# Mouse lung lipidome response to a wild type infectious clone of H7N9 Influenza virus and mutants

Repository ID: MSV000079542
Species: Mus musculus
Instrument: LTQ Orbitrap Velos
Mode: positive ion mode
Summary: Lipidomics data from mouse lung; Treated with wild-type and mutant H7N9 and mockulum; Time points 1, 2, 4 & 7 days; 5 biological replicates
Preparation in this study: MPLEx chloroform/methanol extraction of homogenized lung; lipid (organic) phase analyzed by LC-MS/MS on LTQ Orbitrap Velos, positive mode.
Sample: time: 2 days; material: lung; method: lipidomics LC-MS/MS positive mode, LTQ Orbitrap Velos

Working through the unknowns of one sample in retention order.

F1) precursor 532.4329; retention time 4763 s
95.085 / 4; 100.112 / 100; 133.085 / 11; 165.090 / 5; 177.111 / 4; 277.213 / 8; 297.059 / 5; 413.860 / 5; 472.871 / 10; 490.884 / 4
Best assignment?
Ion formula probably C33H58NO4+. This scan alone may not settle the call. Estimated probability 0.78.
Annotated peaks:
  100.112 C6H14N+
  165.090 C10H13O2+

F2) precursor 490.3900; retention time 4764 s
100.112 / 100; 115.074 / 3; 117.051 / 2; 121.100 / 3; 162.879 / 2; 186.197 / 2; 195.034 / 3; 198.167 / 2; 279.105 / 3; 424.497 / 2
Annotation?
By mass alone: 100.112 C6H14N+. Tentative formulas, best first: C27H56NO4S+ 0.20.

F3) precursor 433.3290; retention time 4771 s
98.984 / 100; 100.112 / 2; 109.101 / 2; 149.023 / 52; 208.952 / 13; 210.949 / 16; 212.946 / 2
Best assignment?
Ion formula probably C27H45O4+. Much of the strong signal is not assigned to this ion.

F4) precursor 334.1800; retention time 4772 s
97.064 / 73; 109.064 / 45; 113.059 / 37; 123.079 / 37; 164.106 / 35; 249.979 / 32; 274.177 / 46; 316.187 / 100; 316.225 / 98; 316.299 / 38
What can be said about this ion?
By mass alone: 113.059 C6H9O2+, 109.064 C7H9O+, 97.064 C6H9O+.

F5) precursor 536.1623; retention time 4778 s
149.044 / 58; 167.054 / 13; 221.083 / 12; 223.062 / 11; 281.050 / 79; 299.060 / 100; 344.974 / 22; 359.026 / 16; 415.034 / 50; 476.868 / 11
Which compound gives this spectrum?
By mass alone: 149.044 C5H9O5+.

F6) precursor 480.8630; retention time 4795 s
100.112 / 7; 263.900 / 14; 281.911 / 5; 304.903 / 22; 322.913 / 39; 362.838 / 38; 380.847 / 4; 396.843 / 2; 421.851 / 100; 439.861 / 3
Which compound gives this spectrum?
Reads as inorganic or metal-containing ion. Estimated probability 0.80.

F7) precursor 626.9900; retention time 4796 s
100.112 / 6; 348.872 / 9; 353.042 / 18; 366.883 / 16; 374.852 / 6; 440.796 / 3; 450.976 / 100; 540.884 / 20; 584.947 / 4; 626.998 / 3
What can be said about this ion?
Reads as inorganic or metal-containing ion. Estimated probability 0.80.

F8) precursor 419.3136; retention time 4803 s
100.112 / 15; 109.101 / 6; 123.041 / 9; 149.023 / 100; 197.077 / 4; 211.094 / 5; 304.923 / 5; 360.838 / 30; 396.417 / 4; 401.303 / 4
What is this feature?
Tentatively Diisononyl phthalate, CC(C)CCCCCCOC(=O)c1ccccc1C(=O)OCCCCCCC(C)C or a related isomer (C26H42O4, [M+H]+). Estimated probability 0.55.
Annotated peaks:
  109.101 C8H13+
  149.023 C8H5O3+
  401.303 C26H41O3+ (H2O lost)
Candidates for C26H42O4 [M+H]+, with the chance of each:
  Diisononyl phthalate, CC(C)CCCCCCOC(=O)c1ccccc1C(=O)OCCCCCCC(C)C 49%
  other 51%

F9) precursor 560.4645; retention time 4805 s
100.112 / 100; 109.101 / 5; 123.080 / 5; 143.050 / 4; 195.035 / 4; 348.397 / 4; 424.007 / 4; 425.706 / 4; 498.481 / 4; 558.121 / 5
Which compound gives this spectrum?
Ion formula probably C35H62NO4+. This scan alone may not settle the call. Estimated probability 0.81.
Annotated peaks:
  100.112 C6H14N+
  109.101 C8H13+
  123.080 C8H11O+

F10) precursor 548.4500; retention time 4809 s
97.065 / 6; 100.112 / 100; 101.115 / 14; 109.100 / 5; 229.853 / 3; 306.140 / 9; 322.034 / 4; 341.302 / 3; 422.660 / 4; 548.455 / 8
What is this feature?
By mass alone: 100.112 C6H14N+, 97.065 C6H9O+. Tentative formulas, best first: C30H62NO7+ 0.39.

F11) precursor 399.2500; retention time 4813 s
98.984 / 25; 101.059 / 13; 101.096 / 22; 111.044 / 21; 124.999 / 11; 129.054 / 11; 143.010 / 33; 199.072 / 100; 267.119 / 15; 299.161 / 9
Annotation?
Likely Tri(butoxyethyl)phosphate, CCCCOCCOP(=O)(OCCOCCCC)OCCOCCCC or a close isomer (C18H39O7P, [M+H]+). Likely class: Organic phosphoric acids and derivatives. Estimated probability 0.85.
Annotated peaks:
  98.984 H4O4P+
  101.059 C5H9O2+
  101.096 C6H13O+
  111.044 C6H7O2+
  124.999 C2H6O4P+
  129.054 C6H9O3+
  143.010 C2H8O5P+
  199.072 C6H16O5P+
  299.161 C12H28O6P+
Candidates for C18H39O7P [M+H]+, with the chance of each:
  Tri(butoxyethyl)phosphate, CCCCOCCOP(=O)(OCCOCCCC)OCCOCCCC 40%
  other 60%

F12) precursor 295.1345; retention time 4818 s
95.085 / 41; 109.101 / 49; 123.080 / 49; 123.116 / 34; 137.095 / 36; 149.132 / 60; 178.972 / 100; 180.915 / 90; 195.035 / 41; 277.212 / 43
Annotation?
By mass alone: 149.132 C11H17+, 137.095 C9H13O+, 123.116 C9H15+, 109.101 C8H13+, 95.085 C7H11+.

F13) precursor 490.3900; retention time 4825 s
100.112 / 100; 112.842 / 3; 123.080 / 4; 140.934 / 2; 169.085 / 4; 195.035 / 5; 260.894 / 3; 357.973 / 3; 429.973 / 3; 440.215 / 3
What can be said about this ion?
By mass alone: 100.112 C6H14N+. Tentative formulas, best first: C27H56NO4S+ 0.19.

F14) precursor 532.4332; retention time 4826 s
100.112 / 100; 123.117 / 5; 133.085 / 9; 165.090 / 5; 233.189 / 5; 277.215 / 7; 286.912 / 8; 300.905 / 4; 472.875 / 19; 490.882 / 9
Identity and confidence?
Ion formula probably C33H58NO4+. This scan alone may not settle the call. Estimated probability 0.74.
Annotated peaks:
  100.112 C6H14N+
  123.117 C9H15+
  165.090 C10H13O2+
  233.189 C16H25O+
  277.215 C18H29O2+

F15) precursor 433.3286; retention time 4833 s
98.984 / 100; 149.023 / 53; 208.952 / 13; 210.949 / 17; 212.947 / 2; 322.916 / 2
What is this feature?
Ion formula probably C27H45O4+. Much of the strong signal is not assigned to this ion.

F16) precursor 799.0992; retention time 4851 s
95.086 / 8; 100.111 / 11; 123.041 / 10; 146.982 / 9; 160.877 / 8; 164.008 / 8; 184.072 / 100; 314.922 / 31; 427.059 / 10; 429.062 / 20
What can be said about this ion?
By mass alone: 100.111 C6H14N+, 95.086 C7H11+.

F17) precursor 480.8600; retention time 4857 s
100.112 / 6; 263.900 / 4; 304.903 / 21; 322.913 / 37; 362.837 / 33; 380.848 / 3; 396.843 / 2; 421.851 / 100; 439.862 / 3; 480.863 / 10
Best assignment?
Reads as inorganic or metal-containing ion. Estimated probability 0.80.

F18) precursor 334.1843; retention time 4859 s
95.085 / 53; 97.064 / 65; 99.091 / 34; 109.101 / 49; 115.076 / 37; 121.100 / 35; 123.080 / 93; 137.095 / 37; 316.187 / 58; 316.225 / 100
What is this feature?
By mass alone: 123.080 C8H11O+, 121.100 C9H13+, 109.101 C8H13+, 99.091 C5H11N2+, 97.064 C6H9O+, 95.085 C7H11+.

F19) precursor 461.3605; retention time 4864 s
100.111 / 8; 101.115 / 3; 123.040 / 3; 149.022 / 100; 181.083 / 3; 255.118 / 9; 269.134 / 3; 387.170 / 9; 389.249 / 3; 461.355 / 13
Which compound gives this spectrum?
Ion formula probably C29H49O4+. This scan alone may not settle the call. Estimated probability 0.76.
Annotated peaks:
  149.022 C8H5O3+
  461.355 C29H49O4+ precursor

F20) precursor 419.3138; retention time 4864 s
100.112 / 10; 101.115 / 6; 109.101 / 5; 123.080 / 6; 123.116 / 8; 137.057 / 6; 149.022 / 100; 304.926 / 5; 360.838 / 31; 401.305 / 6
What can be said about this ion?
Tentatively Diisononyl phthalate, CC(C)CCCCCCOC(=O)c1ccccc1C(=O)OCCCCCCC(C)C or a related isomer (C26H42O4, [M+H]+). Estimated probability 0.55.
Annotated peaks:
  109.101 C8H13+
  123.080 C8H11O+
  123.116 C9H15+
  149.022 C8H5O3+
  401.305 C26H41O3+ (H2O lost)
Candidates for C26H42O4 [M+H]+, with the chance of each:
  Diisononyl phthalate, CC(C)CCCCCCOC(=O)c1ccccc1C(=O)OCCCCCCC(C)C 49%
  other 51%

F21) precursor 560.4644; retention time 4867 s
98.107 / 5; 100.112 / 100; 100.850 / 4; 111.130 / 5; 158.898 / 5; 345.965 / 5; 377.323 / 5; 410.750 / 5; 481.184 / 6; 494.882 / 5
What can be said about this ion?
Ion formula probably C35H62NO4+. Estimated probability 0.58.
Annotated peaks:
  100.112 C6H14N+

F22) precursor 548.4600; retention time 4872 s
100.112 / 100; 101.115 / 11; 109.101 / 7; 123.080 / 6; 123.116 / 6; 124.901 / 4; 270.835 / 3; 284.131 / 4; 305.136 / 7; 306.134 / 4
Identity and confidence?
By mass alone: 123.116 C9H15+, 123.080 C8H11O+, 109.101 C8H13+, 100.112 C6H14N+.

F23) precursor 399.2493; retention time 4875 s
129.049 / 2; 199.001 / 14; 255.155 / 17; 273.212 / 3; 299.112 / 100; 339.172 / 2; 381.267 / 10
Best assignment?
Composition C18H40O7P+; not identified further. This scan alone may not settle the call. Much of the strong signal is not assigned to this ion.

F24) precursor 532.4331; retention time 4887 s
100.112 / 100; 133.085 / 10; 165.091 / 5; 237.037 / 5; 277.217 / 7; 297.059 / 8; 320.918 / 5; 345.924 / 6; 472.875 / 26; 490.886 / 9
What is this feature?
By mass alone: 165.091 C10H13O2+, 133.085 C6H13O3+, 100.112 C6H14N+. Tentative formulas, best first: C33H58NO4+ 0.37.

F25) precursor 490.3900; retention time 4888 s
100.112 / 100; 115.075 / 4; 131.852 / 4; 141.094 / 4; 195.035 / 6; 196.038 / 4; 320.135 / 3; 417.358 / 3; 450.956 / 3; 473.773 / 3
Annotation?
By mass alone: 100.112 C6H14N+. Tentative formulas, best first: C27H56NO4S+ 0.23.

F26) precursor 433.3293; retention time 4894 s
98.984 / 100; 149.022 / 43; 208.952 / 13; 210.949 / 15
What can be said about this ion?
Ion formula probably C27H45O4+. Much of the strong signal is not assigned to this ion.

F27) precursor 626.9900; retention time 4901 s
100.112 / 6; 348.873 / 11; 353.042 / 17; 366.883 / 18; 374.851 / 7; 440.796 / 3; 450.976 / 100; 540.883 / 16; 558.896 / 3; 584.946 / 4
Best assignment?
Reads as inorganic or metal-containing ion. Estimated probability 0.80.

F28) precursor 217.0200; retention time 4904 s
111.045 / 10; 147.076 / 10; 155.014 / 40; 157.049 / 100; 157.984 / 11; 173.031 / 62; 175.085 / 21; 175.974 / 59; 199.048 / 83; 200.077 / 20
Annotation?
Losses from the precursor: CO2 to 173.031.

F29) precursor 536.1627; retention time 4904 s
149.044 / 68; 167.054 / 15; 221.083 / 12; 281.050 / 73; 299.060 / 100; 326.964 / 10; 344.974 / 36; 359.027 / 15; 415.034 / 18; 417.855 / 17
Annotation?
By mass alone: 149.044 C5H9O5+.

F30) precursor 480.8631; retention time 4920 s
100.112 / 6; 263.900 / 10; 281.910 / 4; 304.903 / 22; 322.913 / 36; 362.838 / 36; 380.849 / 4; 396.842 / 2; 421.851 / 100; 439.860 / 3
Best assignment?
Reads as inorganic or metal-containing ion. Estimated probability 0.80.

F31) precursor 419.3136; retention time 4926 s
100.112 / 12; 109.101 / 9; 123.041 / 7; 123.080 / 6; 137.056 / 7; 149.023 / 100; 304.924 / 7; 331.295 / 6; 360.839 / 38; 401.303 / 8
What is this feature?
Tentatively Diisononyl phthalate, CC(C)CCCCCCOC(=O)c1ccccc1C(=O)OCCCCCCC(C)C or a related isomer (C26H42O4, [M+H]+). Estimated probability 0.56.
Annotated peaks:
  109.101 C8H13+
  123.080 C8H11O+
  149.023 C8H5O3+
  401.303 C26H41O3+ (H2O lost)
Candidates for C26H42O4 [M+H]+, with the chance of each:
  Diisononyl phthalate, CC(C)CCCCCCOC(=O)c1ccccc1C(=O)OCCCCCCC(C)C 50%
  other 50%

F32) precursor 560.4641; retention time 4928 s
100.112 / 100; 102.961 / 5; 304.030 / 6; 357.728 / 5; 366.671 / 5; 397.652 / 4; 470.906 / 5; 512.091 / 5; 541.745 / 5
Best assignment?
Ion formula probably C35H62NO4+. Estimated probability 0.78.
Annotated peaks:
  100.112 C6H14N+

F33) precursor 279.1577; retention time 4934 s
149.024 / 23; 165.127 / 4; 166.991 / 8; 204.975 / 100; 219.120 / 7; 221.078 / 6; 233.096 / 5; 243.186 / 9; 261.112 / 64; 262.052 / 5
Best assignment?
Composition C16H23O4+; not identified further. This scan alone may not settle the call. Much of the strong signal is not assigned to this ion.

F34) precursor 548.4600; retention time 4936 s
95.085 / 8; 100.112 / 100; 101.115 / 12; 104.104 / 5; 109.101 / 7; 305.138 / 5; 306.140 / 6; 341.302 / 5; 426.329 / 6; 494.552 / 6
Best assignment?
By mass alone: 109.101 C8H13+, 100.112 C6H14N+, 95.085 C7H11+.
